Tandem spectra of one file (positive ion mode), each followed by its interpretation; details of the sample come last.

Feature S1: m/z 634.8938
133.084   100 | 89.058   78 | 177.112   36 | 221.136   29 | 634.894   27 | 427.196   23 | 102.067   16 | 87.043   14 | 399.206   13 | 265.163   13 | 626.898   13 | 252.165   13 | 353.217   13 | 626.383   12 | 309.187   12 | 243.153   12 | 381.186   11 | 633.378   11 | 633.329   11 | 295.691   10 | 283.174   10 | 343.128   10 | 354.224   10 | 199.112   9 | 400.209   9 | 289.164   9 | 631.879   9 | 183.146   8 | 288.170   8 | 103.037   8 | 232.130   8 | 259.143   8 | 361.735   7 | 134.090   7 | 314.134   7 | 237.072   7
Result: Low-mass fragments fit 89.058 C4H9O2+, 87.043 C4H7O2+. Often a marker: 89.058 (polyethylene glycol unit); isomers are possible. No formula scored well. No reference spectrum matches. Retention 224 s.

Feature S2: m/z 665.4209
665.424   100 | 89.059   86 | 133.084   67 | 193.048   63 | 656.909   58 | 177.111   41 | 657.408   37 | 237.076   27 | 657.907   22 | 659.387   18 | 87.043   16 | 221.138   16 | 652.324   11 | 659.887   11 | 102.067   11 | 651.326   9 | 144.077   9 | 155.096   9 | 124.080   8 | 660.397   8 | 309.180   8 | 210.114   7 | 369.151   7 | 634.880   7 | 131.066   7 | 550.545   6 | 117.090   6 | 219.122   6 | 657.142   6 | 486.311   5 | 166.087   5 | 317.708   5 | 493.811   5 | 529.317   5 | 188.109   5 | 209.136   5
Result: Tentative composition C32H66KO11+. This scan alone may not settle the call. Retention 225 s.

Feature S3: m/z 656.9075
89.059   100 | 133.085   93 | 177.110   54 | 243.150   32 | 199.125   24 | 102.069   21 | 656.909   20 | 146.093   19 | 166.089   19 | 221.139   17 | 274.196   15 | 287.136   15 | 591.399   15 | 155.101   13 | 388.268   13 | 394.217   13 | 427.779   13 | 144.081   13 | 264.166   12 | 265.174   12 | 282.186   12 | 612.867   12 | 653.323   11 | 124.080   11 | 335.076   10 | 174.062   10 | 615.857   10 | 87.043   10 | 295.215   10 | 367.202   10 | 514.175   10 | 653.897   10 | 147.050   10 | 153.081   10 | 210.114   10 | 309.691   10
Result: Low-mass fragments fit 144.081 C10H10N+, 89.059 C4H9O2+, 87.043 C4H7O2+. Often a marker: 89.059 (polyethylene glycol unit); isomers are possible. No formula scored well. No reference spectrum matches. Retention 226 s.

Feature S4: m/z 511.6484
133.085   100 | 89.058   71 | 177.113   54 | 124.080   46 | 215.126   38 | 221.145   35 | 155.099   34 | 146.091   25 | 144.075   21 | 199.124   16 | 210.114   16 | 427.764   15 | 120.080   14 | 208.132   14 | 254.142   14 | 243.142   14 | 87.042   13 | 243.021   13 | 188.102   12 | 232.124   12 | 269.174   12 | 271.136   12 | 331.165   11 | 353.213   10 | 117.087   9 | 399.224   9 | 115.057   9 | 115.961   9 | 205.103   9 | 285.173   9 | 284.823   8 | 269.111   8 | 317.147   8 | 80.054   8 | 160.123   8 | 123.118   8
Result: Low-mass fragments fit 146.091 C5H12N3O2+, 144.075 C5H10N3O2+, 120.080 C8H10N+, 89.058 C4H9O2+. Often a marker: 89.058 (polyethylene glycol unit); isomers are possible. No formula scored well. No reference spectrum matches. Retention 233 s.

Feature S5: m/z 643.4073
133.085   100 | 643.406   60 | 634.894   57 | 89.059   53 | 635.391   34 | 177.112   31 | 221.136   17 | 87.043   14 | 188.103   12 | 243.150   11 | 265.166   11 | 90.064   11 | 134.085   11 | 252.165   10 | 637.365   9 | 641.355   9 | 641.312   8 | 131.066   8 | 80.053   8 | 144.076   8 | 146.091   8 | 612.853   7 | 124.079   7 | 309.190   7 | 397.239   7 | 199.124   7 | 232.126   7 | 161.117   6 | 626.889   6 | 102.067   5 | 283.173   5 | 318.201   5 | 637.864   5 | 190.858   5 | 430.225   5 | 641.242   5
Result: Low-mass fragments fit 161.117 C8H17O3+, 146.091 C5H12N3O2+, 89.059 C4H9O2+, 87.043 C4H7O2+. Often a marker: 89.059 (polyethylene glycol unit); isomers are possible. No formula scored well. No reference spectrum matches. Retention 223 s.

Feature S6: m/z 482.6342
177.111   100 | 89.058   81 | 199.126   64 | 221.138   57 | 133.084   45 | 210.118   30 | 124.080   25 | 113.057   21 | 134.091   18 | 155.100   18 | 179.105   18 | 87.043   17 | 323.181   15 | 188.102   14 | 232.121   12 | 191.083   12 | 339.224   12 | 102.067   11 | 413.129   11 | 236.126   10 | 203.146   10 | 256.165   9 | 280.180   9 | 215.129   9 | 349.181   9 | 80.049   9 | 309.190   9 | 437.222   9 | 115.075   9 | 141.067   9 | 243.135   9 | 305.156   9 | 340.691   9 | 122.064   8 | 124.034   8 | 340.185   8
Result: Low-mass fragments fit 115.075 C6H11O2+, 87.043 C4H7O2+, 80.049 C5H6N+. No formula scored well. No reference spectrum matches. Retention 231 s.

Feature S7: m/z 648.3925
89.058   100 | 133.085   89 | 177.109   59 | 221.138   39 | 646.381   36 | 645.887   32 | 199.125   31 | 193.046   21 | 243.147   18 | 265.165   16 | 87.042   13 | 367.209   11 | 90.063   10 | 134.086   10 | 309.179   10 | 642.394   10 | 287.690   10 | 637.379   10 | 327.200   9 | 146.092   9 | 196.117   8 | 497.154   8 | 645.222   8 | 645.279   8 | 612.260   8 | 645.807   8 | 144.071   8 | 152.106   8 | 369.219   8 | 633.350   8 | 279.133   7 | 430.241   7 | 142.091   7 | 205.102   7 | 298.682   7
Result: Tentative composition C32H58NO12+. This scan alone may not settle the call. Estimated probability 0.82. Retention 226 s.

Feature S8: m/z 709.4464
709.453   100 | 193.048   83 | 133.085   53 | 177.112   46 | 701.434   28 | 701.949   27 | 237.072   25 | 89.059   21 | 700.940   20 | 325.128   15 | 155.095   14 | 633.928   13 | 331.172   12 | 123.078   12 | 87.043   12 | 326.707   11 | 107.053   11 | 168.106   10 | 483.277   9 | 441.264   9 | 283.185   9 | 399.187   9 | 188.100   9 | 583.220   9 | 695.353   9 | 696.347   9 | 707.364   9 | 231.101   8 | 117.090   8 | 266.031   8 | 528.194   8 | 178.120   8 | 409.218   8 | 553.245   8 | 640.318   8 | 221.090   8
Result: Low-mass fragments fit 89.059 C4H9O2+, 87.043 C4H7O2+. Often a marker: 89.059 (polyethylene glycol unit); isomers are possible. No formula scored well. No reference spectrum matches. Retention 228 s.

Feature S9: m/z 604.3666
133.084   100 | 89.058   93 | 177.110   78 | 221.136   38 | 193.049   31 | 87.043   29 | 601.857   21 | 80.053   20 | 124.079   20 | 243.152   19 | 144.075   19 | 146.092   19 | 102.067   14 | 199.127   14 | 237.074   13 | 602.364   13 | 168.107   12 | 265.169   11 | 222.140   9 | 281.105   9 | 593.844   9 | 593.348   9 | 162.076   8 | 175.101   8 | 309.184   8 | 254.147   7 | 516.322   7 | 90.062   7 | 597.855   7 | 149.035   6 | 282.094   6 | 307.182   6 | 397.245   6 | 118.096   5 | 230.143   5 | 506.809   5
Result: Tentative composition C30H54NO11+. This scan alone may not settle the call. Estimated probability 0.85. Retention 222 s.

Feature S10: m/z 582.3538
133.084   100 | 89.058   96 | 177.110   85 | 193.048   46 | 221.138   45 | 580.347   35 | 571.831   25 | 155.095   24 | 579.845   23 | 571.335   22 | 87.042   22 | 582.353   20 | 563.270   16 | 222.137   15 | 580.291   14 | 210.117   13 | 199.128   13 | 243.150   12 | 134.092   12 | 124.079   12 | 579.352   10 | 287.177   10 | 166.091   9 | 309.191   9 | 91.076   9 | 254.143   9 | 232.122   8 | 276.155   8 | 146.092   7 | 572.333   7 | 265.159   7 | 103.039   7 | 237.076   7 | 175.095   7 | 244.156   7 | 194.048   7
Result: Tentative composition C38H48NO4+. Another ion of the same compound would help confirm this. Retention 220 s.

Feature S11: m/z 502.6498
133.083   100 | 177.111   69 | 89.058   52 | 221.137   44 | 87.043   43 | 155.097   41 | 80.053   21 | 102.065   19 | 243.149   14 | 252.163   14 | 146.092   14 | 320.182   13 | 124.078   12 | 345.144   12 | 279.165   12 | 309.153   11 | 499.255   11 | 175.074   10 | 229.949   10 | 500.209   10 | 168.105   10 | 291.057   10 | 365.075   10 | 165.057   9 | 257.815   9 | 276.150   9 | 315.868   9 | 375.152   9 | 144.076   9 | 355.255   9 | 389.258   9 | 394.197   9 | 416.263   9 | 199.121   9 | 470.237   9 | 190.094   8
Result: Low-mass fragments fit 102.065 C3H8N3O+, 89.058 C4H9O2+, 87.043 C4H7O2+. Often a marker: 89.058 (polyethylene glycol unit); isomers are possible. No formula scored well. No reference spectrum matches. Retention 232 s.

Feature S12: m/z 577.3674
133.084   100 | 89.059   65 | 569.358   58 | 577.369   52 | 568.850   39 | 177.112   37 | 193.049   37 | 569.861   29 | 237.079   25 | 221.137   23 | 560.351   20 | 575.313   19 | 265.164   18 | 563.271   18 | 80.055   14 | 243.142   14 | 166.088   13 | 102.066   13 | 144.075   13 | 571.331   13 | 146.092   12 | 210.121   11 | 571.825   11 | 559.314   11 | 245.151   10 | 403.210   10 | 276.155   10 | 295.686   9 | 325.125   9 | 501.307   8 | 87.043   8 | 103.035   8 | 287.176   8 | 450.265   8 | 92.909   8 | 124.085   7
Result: Low-mass fragments fit 144.075 C5H10N3O2+, 89.059 C4H9O2+, 87.043 C4H7O2+. Often a marker: 89.059 (polyethylene glycol unit); isomers are possible. No formula scored well. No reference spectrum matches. Retention 220 s.

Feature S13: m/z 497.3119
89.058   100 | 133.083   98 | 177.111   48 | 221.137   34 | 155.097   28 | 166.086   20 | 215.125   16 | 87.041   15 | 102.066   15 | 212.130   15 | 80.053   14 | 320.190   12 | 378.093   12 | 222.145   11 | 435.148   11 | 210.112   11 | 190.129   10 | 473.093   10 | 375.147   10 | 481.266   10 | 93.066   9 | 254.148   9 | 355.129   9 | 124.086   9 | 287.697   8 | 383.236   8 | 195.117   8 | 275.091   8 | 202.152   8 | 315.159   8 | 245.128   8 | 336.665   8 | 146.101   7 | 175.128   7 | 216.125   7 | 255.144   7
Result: Low-mass fragments fit 166.086 C9H12NO2+, 124.086 C6H10N3+, 89.058 C4H9O2+. Often a marker: 89.058 (polyethylene glycol unit); isomers are possible. No formula scored well. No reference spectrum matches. Retention 232 s.

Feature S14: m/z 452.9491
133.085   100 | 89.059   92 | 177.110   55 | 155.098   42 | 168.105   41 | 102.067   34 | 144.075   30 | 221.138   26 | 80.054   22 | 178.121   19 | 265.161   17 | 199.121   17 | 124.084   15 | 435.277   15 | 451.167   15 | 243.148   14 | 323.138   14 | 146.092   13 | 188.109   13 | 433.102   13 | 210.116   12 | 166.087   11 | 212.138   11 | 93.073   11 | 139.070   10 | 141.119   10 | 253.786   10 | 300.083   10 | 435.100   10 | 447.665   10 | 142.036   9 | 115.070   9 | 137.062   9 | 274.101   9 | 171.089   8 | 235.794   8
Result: Low-mass fragments fit 144.075 C5H10N3O2+, 89.059 C4H9O2+. Often a marker: 89.059 (polyethylene glycol unit); isomers are possible. Ranked ion formulas (unconfirmed): C12H17BrCl2KN4O3+, score 0.27. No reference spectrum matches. Retention 228 s.

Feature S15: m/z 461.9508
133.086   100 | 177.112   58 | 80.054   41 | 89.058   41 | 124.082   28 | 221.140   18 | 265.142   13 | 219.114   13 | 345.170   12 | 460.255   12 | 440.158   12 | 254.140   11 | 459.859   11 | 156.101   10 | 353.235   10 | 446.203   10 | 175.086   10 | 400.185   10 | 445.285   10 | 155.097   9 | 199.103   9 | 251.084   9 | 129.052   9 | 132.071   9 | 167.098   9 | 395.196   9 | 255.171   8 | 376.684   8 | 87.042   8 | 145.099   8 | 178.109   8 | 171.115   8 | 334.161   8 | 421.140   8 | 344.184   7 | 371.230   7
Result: Low-mass fragments fit 171.115 C13H15+, 133.086 C6H13O3+, 89.058 C4H9O2+, 87.042 C4H7O2+. Often a marker: 133.086 (polyethylene glycol unit), 89.058 (polyethylene glycol unit); isomers are possible. No formula scored well. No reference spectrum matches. Retention 229 s.

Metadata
Species: Homo sapiens
MS platform: maXis
Study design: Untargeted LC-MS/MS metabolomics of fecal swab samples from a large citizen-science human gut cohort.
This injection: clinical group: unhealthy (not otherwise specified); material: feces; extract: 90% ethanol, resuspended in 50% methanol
Project: AmericanGut3K dataset
MassIVE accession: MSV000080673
